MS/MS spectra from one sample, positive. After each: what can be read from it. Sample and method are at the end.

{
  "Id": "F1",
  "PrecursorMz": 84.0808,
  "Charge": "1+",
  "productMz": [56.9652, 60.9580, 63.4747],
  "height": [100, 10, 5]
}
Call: The ion is C5H10N+. A better scan would help confirm this. Some main peaks are unassigned, so the spectrum may be mixed. Retention 515 s.

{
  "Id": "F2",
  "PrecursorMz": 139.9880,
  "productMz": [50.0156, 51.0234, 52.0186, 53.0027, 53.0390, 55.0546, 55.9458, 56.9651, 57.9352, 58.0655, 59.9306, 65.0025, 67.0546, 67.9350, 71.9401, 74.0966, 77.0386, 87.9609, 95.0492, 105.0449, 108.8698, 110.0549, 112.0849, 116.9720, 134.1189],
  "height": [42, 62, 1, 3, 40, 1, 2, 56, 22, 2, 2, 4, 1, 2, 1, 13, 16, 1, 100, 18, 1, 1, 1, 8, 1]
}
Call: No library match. No confident formula. Retention 515 s.

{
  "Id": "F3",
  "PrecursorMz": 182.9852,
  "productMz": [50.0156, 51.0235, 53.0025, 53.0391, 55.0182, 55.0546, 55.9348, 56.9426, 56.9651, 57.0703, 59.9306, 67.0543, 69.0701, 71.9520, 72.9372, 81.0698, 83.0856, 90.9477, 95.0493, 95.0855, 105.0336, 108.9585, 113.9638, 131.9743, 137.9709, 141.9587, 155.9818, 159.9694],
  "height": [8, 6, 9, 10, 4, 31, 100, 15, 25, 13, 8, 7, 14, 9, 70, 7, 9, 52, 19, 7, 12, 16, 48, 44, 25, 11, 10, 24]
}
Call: Reads as inorganic or metal-containing ion. Retention 516 s.

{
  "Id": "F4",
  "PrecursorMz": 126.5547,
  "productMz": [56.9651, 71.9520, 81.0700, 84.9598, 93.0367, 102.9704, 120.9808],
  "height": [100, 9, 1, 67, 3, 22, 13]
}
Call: Reads as inorganic or metal-containing ion. Retention 516 s.

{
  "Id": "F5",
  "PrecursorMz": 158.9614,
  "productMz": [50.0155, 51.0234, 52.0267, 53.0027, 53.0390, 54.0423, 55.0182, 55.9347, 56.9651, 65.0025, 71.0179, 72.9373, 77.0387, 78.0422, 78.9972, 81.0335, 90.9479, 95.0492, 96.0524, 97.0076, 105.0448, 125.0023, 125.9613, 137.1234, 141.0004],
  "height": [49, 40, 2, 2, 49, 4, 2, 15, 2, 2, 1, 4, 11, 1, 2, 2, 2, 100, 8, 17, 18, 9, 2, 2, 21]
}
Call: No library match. No confident formula. Retention 516 s.

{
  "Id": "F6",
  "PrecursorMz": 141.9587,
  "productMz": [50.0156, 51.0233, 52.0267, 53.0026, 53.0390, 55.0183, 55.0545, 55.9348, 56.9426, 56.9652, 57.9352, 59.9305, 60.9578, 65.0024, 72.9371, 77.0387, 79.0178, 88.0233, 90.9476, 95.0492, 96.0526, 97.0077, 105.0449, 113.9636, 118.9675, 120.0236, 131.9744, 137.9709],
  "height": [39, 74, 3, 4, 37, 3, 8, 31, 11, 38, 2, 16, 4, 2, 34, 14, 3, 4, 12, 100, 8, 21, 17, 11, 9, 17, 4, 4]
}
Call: Reads as iron adduct ion (FeC3H4NO2+). Retention 517 s.

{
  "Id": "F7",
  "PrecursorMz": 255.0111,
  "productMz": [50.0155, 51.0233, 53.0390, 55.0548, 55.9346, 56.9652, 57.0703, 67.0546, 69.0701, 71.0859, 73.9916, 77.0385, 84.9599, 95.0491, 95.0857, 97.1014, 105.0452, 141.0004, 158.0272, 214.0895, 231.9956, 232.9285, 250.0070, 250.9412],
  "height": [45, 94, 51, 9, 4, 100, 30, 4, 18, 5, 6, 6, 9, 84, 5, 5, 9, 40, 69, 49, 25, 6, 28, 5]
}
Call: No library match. No confident formula. By mass alone: 53.0390 C4H5+, 51.0233 C4H3+. Retention 519 s.

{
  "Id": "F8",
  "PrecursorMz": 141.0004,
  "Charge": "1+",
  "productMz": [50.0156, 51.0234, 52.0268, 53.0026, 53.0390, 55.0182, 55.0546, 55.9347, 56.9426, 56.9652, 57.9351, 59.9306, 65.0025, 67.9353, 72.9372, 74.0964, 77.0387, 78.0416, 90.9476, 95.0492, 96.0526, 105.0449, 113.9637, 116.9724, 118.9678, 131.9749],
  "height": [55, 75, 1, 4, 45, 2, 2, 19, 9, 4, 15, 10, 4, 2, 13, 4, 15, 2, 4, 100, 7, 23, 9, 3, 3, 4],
  "assignment": ["C4H2+•", "C4H3+ loss of C2H2O2S", "", "C3HO+ loss of C3H4OS", "C4H5+ loss of C2O2S", "", "", "", "", "", "", "", "C4HO+ loss of C2H4OS", "", "", "", "C6H5+ loss of O2S", "", "", "", "", "", "", "", "", ""]
}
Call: The ion is C6H5O2S+. Likely class: Benzene and substituted derivatives. Retention 520 s.

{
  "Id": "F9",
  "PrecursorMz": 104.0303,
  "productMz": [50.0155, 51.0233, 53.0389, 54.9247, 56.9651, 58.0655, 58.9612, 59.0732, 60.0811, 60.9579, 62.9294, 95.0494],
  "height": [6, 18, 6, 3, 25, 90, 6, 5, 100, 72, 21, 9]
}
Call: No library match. No confident formula. Retention 520 s.

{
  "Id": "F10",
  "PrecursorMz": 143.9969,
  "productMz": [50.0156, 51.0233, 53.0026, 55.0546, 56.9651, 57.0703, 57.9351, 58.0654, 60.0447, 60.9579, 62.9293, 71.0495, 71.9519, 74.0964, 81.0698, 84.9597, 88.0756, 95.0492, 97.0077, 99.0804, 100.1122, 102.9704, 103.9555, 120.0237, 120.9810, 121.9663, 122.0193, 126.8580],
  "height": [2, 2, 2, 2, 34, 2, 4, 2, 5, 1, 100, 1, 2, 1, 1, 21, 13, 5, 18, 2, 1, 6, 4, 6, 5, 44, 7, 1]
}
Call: Reads as inorganic or metal-containing ion. Retention 521 s.

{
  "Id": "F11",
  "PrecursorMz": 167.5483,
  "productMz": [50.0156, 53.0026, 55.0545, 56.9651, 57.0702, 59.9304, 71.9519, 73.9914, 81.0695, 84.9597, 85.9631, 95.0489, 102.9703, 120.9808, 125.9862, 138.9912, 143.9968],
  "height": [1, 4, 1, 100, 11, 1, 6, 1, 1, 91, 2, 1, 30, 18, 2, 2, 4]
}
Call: Reads as inorganic or metal-containing ion. Retention 521 s.

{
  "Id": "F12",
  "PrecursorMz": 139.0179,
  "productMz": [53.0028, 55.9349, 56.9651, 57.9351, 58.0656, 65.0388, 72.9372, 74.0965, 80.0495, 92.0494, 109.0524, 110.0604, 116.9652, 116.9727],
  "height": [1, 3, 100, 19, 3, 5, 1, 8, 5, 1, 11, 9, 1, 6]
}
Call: Reads as inorganic or metal-containing ion. A better scan would help confirm this. Retention 522 s.

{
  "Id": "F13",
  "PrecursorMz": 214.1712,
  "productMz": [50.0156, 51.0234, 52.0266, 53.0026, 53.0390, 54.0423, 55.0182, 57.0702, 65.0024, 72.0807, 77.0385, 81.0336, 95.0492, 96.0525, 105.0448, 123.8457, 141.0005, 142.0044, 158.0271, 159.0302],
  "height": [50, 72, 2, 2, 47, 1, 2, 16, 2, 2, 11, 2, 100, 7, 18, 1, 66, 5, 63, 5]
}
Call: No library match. No confident formula. Retention 522 s.

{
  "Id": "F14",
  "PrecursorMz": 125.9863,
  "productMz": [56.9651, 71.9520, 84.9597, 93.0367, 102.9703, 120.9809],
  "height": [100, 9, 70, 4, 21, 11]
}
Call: Reads as inorganic or metal-containing ion. Retention 523 s.

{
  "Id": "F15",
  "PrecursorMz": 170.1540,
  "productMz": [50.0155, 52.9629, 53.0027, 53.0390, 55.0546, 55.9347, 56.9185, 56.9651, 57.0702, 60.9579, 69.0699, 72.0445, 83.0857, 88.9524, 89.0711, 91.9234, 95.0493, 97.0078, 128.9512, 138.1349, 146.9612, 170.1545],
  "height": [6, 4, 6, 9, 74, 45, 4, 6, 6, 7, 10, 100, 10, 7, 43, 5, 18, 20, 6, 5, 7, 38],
  "assignment": ["", "", "C3HO+", "C4H5+", "C4H7+", "", "", "", "C4H9+", "", "C5H9+", "C3H6NO+ loss of C7H14", "C6H11+ loss of C4H9NO", "", "", "", "", "", "", "", "", "C10H20NO+ (precursor)"]
}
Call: Ion C10H20NO+, likely [M+H]+ of C10H19NO; structure open. Retention 523 s.

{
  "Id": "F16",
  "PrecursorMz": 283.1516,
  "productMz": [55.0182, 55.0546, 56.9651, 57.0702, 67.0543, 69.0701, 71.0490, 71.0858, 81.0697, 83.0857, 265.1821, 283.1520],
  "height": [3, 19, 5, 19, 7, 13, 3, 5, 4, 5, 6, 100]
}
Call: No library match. Candidate ion formulas, none certain: C19H23S+ (score 0.58, explains 72%); C13H24NaO5+ (score 0.16, explains 84%). Assuming C19H23S+: fragments: 83.0857 C6H11+, 81.0697 C6H9+, 71.0858 C5H11+, 69.0701 C5H9+, 67.0543 C5H7+, 57.0702 C4H9+, 55.0546 C4H7+. Retention 523 s.

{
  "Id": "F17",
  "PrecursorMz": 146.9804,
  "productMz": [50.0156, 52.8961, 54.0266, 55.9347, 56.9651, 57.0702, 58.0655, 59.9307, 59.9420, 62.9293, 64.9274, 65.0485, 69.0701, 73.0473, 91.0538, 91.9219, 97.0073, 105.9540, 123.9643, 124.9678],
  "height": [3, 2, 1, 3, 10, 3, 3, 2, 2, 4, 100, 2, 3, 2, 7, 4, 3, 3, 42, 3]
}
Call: Reads as inorganic or metal-containing ion. Retention 524 s.

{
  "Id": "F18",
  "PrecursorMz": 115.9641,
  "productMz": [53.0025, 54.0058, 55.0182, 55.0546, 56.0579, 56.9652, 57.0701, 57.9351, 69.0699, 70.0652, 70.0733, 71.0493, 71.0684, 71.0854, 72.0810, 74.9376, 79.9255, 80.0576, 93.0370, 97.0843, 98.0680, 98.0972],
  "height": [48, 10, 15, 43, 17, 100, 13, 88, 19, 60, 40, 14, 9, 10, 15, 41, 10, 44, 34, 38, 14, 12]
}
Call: Reads as nickel adduct ion (NiC2H4NO+). Retention 525 s.

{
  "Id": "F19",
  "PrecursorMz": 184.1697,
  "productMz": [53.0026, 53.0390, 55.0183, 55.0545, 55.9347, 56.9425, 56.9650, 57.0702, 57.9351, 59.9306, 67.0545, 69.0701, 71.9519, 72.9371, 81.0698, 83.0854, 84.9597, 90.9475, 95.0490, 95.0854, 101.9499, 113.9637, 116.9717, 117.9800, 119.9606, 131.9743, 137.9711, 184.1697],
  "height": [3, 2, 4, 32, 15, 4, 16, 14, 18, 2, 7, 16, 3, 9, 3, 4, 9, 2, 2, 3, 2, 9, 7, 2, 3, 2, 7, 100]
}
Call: Best ion formula, uncertain: C11H22NO+. Retention 526 s.

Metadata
Organism or sample type: Homo sapiens
MS platform: Q Exactive
Clinical group: first episode psychosis
Material: plasma
Study: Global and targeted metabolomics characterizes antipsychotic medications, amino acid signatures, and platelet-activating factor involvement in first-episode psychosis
